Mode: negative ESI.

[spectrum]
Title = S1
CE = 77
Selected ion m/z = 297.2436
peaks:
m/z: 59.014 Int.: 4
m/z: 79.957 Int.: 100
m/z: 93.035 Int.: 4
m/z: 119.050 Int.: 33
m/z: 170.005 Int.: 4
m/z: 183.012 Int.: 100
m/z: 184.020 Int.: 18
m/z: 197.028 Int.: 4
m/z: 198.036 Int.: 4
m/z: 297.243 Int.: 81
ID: Ion C18H33O3-, likely [M-H]- of C18H34O3; structure open. The spectrum may be mixed. It comes off at 0.8 min.

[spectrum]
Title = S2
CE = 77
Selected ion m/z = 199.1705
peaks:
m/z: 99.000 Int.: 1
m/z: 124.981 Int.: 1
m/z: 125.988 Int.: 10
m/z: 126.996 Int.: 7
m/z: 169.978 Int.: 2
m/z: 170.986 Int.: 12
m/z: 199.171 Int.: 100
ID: Ion formula C12H23O2-; adduct and structure open. It comes off at 0.8 min.

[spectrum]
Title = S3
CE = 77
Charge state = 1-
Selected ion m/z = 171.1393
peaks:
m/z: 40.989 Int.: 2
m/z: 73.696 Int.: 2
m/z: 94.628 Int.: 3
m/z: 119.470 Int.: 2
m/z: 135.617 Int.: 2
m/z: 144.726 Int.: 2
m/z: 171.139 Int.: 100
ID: Ion formula C10H19O2-; adduct and structure open. A better scan would help confirm this. It comes off at 0.8 min.

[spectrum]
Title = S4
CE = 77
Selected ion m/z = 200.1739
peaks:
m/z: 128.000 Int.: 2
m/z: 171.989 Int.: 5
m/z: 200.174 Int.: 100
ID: Ion formula probably C12H23O2-. What was isolated is the M+1 isotope of that ion. It comes off at 0.8 min.

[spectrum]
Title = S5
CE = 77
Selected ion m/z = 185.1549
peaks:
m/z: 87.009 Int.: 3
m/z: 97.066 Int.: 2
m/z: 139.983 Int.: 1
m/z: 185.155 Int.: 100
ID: Ion C11H21O2-, likely [M-H]- of C11H22O2; structure open. It comes off at 0.9 min.

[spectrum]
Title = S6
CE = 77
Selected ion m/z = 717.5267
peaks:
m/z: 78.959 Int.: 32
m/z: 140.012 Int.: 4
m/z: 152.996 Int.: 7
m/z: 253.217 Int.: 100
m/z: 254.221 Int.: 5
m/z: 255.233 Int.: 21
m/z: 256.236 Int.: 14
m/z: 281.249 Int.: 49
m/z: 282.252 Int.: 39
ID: Tentatively the lipid PE 34:1 (C39H76NO8P, [M-H]-). What was isolated is the M+1 isotope of that ion. It comes off at 0.9 min.

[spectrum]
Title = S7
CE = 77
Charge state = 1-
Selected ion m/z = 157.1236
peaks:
m/z: 49.908 Int.: 1
m/z: 59.014 Int.: 1 = C2H3O2- loss of C7H14
m/z: 157.124 Int.: 100 = C9H17O2- precursor
ID: Ion C9H17O2-, likely [M-H]- of C9H18O2; structure open. A better scan would help confirm this. It comes off at 0.9 min.
Structure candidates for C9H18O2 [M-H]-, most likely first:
  29% 3,5,5-trimethyl-hexanoic acid, CC(CC(=O)O)CC(C)(C)C
  3% Heptyl acetate, CCCCCCCOC(C)=O
  68% none of these

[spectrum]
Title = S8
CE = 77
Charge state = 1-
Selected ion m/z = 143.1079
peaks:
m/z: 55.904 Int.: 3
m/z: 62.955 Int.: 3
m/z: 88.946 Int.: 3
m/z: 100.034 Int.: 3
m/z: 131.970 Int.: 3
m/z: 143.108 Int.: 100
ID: Ion formula C8H15O2-; adduct and structure open. It comes off at 0.9 min.

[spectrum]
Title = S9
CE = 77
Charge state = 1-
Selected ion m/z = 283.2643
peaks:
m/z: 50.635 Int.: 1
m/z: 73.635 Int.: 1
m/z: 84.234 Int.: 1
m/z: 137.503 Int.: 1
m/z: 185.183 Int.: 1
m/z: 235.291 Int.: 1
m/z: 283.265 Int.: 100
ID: Ion formula C18H35O2-; adduct and structure open. A better scan would help confirm this. It comes off at 0.9 min.

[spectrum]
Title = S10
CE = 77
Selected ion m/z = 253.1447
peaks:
m/z: 60.947 Int.: 16
m/z: 99.116 Int.: 16
m/z: 103.097 Int.: 19
m/z: 209.155 Int.: 100 = C13H21O2- loss of CO2
ID: Ion C14H21O4-, likely [M-H]- of C14H22O4; structure open. The spectrum may be mixed. It comes off at 0.9 min.
Structure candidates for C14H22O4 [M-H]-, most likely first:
  34% C=C1C(=O)OC(CCCCCCCC)C1C(=O)O
  66% none of these

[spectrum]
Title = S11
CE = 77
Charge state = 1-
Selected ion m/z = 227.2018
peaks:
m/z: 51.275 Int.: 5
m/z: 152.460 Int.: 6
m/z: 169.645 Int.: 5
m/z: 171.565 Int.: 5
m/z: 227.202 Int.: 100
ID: Ion formula C14H27O2-; adduct and structure open. A better scan would help confirm this. It comes off at 0.9 min.

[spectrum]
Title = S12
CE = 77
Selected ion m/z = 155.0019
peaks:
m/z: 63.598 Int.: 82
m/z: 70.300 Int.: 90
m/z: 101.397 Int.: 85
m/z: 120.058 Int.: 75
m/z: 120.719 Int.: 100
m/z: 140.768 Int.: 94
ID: Ion formula probably C3H7O5S-. A better scan would help confirm this. Much of the strong signal is not assigned to this ion. It comes off at 0.9 min.

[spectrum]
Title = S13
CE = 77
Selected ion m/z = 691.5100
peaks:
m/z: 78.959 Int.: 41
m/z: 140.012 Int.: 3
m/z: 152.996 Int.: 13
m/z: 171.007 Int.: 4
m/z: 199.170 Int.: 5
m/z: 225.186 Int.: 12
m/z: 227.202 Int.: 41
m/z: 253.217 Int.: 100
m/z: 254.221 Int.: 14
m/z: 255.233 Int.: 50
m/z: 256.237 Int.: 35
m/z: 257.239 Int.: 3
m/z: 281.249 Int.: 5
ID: Probably PE 32:0, C37H74NO8P, as [M-H]-. What was isolated is the M+1 isotope of that ion. The spectrum may be mixed. It comes off at 0.9 min.

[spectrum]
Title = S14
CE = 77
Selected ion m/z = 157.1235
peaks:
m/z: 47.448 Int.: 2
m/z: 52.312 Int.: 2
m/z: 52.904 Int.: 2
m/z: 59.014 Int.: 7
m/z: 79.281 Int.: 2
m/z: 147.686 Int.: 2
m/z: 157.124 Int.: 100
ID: Ion formula C9H17O2-; adduct and structure open. A better scan would help confirm this. It comes off at 0.9 min.

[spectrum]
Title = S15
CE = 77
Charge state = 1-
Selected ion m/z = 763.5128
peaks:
m/z: 152.996 Int.: 25 = C3H6O5P-
m/z: 171.006 Int.: 6 = C3H8O6P-
m/z: 253.218 Int.: 6 = C16H29O2-
m/z: 254.221 Int.: 4
m/z: 255.233 Int.: 32 = C16H31O2-
m/z: 271.228 Int.: 19 = C16H31O3-
m/z: 281.249 Int.: 100 = C18H33O2-
m/z: 282.253 Int.: 5
m/z: 295.264 Int.: 3
m/z: 296.268 Int.: 4
m/z: 297.243 Int.: 18
m/z: 483.272 Int.: 3
m/z: 763.516 Int.: 8 = C40H76O11P- precursor
ID: Ion formula probably C40H76O11P-. It comes off at 0.9 min.

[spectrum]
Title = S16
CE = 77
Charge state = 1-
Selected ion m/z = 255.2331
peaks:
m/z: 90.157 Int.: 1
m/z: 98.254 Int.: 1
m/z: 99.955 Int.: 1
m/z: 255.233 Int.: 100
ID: Ion formula probably C16H31O2-. A better scan would help confirm this. It comes off at 0.9 min.

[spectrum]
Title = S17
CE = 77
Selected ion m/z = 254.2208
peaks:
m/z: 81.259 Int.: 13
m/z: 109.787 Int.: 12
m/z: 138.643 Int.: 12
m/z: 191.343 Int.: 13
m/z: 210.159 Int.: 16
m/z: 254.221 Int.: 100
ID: Ion formula C16H29O2-; adduct and structure open. What was isolated is the M+1 isotope of that ion. It comes off at 0.9 min.

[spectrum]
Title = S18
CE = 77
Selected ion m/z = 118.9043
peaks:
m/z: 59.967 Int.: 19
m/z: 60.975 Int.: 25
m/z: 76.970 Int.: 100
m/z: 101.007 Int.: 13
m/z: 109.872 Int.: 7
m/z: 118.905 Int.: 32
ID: Likely inorganic or metal-containing ion. It comes off at 1.0 min.

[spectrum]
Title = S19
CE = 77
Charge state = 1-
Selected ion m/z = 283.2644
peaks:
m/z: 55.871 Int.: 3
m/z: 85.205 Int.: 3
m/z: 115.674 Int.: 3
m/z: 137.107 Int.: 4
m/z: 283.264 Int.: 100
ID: Ion formula C18H35O2-; adduct and structure open. A better scan would help confirm this. It comes off at 1.0 min.

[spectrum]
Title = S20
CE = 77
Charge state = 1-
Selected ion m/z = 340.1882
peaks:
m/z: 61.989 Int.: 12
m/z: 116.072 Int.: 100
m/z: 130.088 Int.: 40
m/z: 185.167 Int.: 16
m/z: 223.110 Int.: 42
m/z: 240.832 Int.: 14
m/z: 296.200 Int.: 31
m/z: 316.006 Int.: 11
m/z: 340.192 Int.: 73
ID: Formula: undetermined. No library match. It comes off at 1.0 min.

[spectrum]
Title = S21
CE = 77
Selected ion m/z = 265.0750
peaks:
m/z: 54.809 Int.: 27
m/z: 59.014 Int.: 100 = C2H3O2-
m/z: 96.936 Int.: 33
m/z: 96.960 Int.: 46 = HO4S-
ID: Ion formula C10H17O6S-; adduct and structure open. A better scan would help confirm this. It comes off at 1.0 min.

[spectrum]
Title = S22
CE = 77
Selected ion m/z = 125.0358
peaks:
m/z: 41.999 Int.: 100 = CNO- loss of C4H5NO
m/z: 125.036 Int.: 44 = C5H5N2O2- precursor
ID: Ion formula C5H5N2O2-; adduct and structure open. A better scan would help confirm this. It comes off at 1.0 min.
Structure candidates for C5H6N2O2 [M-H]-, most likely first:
  43% Thymine, Cc1cnc(O)nc1O
  5% 6-methyl-1H-pyrimidine-2,4-dione, Cc1cc(=O)[nH]c(=O)[nH]1
  4% 2-methylimidazole-2-carboxylic acid, CC1(C(=O)O)N=CC=N1
  48% none of these

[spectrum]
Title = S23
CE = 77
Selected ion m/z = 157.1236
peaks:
m/z: 40.237 Int.: 2
m/z: 53.323 Int.: 2
m/z: 59.014 Int.: 13 = C2H3O2- loss of C7H14
m/z: 120.726 Int.: 2
m/z: 157.124 Int.: 100 = C9H17O2- precursor
ID: Ion C9H17O2-, likely [M-H]- of C9H18O2; structure open. A better scan would help confirm this. It comes off at 1.0 min.
Structure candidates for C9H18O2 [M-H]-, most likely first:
  28% Heptyl acetate, CCCCCCCOC(C)=O
  72% none of these

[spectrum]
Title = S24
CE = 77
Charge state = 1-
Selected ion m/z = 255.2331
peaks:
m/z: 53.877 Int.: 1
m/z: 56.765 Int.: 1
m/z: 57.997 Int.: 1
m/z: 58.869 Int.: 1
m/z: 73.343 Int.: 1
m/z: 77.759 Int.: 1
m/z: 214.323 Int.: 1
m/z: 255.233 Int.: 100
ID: Ion formula probably C16H31O2-. A better scan would help confirm this. It comes off at 1.0 min.

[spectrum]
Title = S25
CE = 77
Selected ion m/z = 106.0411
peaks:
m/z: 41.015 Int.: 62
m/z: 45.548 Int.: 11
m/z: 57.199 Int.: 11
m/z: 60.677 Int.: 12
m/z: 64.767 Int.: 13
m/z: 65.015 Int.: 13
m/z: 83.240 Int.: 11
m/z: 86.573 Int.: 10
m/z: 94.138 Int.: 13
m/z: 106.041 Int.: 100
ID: Ion C5H4N3-, likely [M-H]- of C5H5N3; structure open. It comes off at 1.0 min.

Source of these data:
Organism or sample type: Escherichia coli
Acquired on: Thermo Orbitrap Exploris 240
Time: 0 h
Treatment: untreated growth control
Material: bacterial cell pellet
Strain: clinical isolate
Data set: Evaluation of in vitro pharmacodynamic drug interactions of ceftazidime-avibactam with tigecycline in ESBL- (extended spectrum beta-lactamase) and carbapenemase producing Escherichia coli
